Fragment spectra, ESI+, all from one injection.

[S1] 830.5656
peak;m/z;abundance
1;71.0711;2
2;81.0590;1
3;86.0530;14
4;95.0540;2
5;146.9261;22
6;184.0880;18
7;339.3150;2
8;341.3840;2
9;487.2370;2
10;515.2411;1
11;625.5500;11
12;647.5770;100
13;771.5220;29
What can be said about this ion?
Likely formula C46H82NO8P ([M+Na]+, ion C46H82NNaO8P+). Likely class: Glycerophospholipids. A better scan would help confirm this. (p = 0.71). Elutes at 25.1 min.
Fragment ions: 625.5500 C40H74NaO3+

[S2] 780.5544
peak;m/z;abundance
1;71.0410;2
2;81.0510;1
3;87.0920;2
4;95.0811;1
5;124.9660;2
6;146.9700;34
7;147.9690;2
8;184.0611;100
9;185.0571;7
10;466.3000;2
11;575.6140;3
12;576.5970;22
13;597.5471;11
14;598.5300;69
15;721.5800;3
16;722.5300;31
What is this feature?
Ion formula probably C44H79NO8P+. Elutes at 25.1 min.

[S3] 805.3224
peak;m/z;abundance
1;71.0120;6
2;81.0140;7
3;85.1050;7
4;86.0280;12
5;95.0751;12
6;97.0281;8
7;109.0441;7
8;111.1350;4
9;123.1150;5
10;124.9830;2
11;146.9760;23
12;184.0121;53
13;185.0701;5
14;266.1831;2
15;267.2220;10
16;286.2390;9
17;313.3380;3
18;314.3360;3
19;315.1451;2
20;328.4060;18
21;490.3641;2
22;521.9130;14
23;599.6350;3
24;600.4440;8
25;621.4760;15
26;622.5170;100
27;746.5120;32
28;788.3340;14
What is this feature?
Unassigned. Elutes at 25.1 min.

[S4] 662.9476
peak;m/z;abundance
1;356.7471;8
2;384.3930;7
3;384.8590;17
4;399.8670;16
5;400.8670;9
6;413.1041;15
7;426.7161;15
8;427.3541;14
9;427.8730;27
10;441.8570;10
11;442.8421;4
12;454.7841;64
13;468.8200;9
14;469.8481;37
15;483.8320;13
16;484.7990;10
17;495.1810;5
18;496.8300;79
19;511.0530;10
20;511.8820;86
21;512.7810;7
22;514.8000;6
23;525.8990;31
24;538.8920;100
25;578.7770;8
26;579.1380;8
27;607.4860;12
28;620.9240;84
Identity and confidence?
Likely inorganic or metal-containing ion. (p = 0.65). Elutes at 25.1 min.

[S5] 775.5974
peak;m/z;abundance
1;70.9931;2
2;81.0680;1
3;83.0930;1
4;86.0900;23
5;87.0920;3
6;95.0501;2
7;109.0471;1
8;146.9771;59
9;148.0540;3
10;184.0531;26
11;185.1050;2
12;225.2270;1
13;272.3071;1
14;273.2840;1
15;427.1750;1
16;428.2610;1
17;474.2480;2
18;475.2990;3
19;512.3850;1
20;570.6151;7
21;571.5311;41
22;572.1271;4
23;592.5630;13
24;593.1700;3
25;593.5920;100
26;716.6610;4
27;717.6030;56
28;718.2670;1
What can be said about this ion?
Ion formula probably C42H84N2O8P+. A better scan would help confirm this. Elutes at 25.1 min.

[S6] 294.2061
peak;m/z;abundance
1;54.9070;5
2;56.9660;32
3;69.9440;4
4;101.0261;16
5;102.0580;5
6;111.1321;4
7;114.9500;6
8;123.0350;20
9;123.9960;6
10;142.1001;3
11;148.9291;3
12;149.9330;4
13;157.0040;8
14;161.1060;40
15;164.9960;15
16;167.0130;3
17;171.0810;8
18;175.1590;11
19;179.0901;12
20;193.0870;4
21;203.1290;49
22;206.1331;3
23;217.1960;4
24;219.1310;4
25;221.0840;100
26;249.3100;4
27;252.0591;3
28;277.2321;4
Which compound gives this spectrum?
Ion formula probably C17H28NO3+. Much of the strong signal is not assigned to this ion. Elutes at 25.1 min.

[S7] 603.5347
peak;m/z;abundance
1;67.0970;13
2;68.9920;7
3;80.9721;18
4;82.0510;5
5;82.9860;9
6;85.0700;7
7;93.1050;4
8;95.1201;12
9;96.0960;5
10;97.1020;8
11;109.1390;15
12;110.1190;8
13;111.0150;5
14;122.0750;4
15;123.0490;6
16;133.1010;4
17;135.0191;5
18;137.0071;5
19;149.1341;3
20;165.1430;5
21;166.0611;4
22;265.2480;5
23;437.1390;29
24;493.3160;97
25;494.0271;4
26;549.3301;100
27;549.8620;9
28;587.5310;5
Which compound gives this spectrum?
Ion formula probably C39H71O4+. Much of the strong signal is not assigned to this ion. Elutes at 25.2 min.

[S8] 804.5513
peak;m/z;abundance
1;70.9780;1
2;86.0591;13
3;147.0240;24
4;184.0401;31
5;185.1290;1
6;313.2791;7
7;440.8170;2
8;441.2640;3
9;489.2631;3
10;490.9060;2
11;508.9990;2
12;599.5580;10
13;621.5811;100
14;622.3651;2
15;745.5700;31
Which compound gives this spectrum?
A weak lead: PC O-36:5;O, C44H80NO8P, [M+Na]+. (p = 0.61). Elutes at 25.2 min.
Fragment ions: 86.0591 C4H8NO+; 599.5580 C37H75O5+; 621.5811 C40H77O4+

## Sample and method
Species: Homo sapiens
Mass spectrometer: Orbitrap Eclipse
Run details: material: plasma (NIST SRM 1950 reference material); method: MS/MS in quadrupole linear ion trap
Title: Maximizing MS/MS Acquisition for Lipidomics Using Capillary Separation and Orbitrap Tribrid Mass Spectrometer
Tags: lipidomics, nanoLC, tribrid instrument
Accession: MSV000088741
